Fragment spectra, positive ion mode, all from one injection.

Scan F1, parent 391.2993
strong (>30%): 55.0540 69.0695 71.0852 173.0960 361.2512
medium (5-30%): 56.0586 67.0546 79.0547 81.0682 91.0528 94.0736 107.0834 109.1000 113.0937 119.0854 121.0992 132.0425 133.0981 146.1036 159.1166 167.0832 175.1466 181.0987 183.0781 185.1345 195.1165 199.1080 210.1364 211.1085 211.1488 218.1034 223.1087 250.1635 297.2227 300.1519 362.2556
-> Fragments with one fitting formula: 159.1166 C12H15+, 119.0854 C9H11+, 79.0547 C6H7+, 71.0852 C5H11+, 69.0695 C5H9+, 67.0546 C5H7+, 55.0540 C4H7+. Tentative formulas, best first: C28H39O+ (score 0.36, explains 38%). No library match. Elutes at 25.0 min.

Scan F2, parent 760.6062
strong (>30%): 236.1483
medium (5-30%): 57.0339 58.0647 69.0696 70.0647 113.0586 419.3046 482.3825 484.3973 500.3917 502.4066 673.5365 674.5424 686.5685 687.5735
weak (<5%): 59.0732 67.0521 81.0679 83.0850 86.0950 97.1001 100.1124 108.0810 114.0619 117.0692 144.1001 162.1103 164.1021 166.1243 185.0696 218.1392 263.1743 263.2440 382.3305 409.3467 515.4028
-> Fragments with one fitting formula: 70.0647 C4H8N+, 69.0696 C5H9+, 58.0647 C3H8N+, 57.0339 C3H5O+. Formula: undetermined. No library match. Elutes at 24.7 min.

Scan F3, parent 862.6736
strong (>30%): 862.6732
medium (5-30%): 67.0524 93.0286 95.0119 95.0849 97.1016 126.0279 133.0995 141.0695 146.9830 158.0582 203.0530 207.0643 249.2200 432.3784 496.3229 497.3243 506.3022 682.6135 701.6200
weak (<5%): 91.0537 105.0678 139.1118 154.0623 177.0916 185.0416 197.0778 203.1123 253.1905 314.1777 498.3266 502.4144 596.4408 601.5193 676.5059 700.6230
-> Fragments with one fitting formula: 141.0695 C11H9+, 139.1118 C9H15O+, 97.1016 C7H13+, 91.0537 C7H7+. Formula: undetermined. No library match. Elutes at 24.9 min.

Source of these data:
Organism or sample type: Tolypocladium inflatum
Mass spectrometer: 6545 Q-TOF LC/MS
Preparation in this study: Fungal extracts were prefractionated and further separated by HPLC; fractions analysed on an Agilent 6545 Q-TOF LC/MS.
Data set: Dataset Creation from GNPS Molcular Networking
